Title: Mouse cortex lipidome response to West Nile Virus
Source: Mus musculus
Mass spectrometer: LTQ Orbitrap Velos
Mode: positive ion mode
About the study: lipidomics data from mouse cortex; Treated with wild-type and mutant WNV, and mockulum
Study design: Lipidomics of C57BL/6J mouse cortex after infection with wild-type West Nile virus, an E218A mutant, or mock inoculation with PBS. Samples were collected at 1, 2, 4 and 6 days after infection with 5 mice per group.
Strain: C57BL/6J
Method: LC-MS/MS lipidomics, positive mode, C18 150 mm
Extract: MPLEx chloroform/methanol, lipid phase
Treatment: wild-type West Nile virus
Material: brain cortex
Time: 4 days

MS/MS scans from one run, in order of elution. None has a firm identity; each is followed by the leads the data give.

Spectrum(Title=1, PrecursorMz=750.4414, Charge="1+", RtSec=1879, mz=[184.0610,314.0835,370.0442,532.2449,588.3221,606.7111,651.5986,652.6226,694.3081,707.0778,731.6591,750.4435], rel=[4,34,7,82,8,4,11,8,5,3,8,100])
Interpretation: Likely formula C44H61N3O6 ([M+Na]+, ion C44H61N3NaO6+). A better scan would help confirm this. Confidence 0.80.
Possible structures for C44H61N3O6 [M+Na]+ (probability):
  CC(C)(C)c1cc(Cn2c(=O)n(Cc3cc(C(C)(C)C)c(O)c(C(C)(C)C)c3)c(=O)n(Cc3cc(C(C)(C)C)c(O)c(C(C)(C)C)c3)c2=O)ccc1O (0.17)
  none of these (0.83)

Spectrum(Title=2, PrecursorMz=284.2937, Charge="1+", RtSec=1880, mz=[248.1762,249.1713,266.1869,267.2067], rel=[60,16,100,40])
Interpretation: Ion formula probably C18H38NO+. A better scan would help confirm this. Much of the strong signal is not assigned to this ion.

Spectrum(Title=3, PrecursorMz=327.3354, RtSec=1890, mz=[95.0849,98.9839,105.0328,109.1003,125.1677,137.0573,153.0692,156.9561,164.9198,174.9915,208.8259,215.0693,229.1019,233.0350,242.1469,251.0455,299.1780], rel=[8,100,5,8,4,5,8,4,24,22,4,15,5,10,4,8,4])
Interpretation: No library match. Formula: undetermined. Fragments with one fitting formula: 109.1003 C8H13+, 95.0849 C7H11+.

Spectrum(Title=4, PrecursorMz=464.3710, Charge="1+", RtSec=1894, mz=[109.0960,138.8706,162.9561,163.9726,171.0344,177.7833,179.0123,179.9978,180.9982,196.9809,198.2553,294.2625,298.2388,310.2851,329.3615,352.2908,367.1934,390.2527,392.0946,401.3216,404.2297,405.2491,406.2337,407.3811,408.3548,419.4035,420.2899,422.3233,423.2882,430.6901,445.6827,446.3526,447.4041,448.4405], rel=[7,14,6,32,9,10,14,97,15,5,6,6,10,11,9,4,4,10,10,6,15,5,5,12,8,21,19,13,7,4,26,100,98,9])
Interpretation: Ion formula probably C28H50NO4+. A better scan would help confirm this. Much of the strong signal is not assigned to this ion.

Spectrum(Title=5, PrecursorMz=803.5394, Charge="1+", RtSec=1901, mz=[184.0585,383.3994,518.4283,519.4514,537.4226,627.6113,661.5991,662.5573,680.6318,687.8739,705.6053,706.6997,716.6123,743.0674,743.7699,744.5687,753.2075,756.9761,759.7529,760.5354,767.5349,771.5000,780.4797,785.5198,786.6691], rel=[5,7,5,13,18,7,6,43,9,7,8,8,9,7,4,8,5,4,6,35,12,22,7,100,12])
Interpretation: Ion formula probably C48H76NaO8+. A better scan would help confirm this.

Spectrum(Title=6, PrecursorMz=282.2776, Charge="1+", RtSec=1902, mz=[93.0696,95.0854,97.0647,97.1010,100.0755,107.0854,109.1009,111.0802,111.1166,114.0911,121.1008,123.1165,125.0957,125.1321,128.1066,135.1164,137.1321,139.1113,142.1222,149.1321,151.1476,153.1270,156.1379,163.1477,165.1633,167.1427,170.1535,177.1633,184.1690,191.1789,198.1847,212.2003,226.2159,247.2413,265.2519,282.2784], rel=[2,11,4,16,7,4,9,5,12,12,8,6,5,4,10,13,3,5,7,11,3,4,5,8,3,3,4,5,4,4,3,3,4,38,32,100], assignment=["C7H9+","C7H11+","C6H9O+","C7H13+","C5H10NO+","C8H11+","C8H13+","C7H11O+","C8H15+","C6H12NO+","C9H13+","C9H15+","C8H13O+","C9H17+","C7H14NO+","C10H15+","C10H17+","C9H15O+","C8H16NO+","C11H17+","C11H19+","C10H17O+","C9H18NO+","","C12H21+","C11H19O+","C10H20NO+","","C11H22NO+","","C12H24NO+","C13H26NO+","C14H28NO+","C18H31+","C18H33O+","C18H36NO+ (precursor)"])
Interpretation: A weak lead: FA 18:1 amide, C18H35NO, [M+H]+. Confidence 0.53.

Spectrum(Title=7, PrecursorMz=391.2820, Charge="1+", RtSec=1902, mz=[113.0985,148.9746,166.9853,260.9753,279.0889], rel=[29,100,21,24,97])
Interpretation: Ion formula probably C24H39O4+. Much of the strong signal is not assigned to this ion.

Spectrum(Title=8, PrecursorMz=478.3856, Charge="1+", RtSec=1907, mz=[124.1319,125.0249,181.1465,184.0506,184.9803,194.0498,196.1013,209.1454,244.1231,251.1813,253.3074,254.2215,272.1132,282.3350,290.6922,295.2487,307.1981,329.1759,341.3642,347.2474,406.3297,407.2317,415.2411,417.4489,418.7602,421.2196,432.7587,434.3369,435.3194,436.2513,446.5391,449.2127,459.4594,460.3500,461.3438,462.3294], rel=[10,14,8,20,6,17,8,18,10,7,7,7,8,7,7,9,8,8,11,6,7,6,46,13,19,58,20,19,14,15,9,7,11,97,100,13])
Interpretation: Ion formula probably C29H52NO4+. A better scan would help confirm this.

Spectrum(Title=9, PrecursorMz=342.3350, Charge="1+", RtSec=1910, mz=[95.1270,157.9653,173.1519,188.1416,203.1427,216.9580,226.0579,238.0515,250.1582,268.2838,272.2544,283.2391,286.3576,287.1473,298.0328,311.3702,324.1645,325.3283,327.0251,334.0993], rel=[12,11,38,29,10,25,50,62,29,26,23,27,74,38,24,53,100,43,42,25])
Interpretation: Composition C21H44NO2+; not identified further. A better scan would help confirm this.

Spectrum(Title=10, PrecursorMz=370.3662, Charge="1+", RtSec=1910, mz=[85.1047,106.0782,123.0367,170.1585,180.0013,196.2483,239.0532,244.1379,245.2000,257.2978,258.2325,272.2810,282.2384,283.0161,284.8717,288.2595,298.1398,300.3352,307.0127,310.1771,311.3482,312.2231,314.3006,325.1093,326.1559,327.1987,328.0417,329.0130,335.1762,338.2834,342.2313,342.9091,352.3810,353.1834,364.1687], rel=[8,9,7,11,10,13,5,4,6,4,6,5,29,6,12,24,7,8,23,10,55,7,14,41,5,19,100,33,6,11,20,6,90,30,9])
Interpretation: Ion formula probably C23H48NO2+. Much of the strong signal is not assigned to this ion.

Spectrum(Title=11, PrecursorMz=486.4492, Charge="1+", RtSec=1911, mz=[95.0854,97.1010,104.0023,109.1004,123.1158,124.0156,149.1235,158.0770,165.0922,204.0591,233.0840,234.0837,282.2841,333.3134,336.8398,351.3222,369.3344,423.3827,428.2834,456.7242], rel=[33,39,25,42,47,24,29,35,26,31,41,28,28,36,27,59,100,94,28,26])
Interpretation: Ion formula probably C29H60NO4+.

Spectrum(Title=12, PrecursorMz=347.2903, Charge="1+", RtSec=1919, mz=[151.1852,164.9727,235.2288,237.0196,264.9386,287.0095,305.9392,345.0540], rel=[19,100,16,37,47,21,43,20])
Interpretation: Ion formula probably C21H40NaO2+. Another ion of the same compound would help confirm this.

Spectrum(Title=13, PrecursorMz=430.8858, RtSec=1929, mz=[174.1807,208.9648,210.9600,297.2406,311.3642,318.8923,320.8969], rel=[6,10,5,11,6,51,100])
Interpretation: Likely inorganic or metal-containing ion. A better scan would help confirm this. Confidence 0.78.

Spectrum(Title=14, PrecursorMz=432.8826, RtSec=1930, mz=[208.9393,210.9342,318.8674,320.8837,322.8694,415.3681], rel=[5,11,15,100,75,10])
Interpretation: Likely inorganic or metal-containing ion. A better scan would help confirm this. Confidence 0.78.

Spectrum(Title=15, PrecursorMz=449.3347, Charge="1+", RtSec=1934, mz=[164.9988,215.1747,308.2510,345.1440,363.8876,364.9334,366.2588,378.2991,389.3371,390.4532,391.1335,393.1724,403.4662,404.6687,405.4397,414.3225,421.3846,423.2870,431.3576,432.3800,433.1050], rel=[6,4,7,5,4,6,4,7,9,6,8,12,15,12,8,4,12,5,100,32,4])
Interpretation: Ion formula probably C26H45N2O4+. A better scan would help confirm this. Much of the strong signal is not assigned to this ion.
